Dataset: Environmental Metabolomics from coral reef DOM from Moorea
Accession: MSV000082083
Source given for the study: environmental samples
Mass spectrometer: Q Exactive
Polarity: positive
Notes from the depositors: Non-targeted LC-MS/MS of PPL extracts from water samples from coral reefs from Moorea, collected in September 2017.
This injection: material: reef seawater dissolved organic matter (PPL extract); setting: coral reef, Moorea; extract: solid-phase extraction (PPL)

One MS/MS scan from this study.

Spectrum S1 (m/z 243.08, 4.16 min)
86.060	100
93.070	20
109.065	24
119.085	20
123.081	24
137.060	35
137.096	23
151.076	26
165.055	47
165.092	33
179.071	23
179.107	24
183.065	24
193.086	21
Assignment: Fragments with one fitting formula: 165.092 C10H13O2+, 137.096 C9H13O+, 123.081 C8H11O+, 119.085 C9H11+, 109.065 C7H9O+, 93.070 C7H9+, 86.060 C4H8NO+.
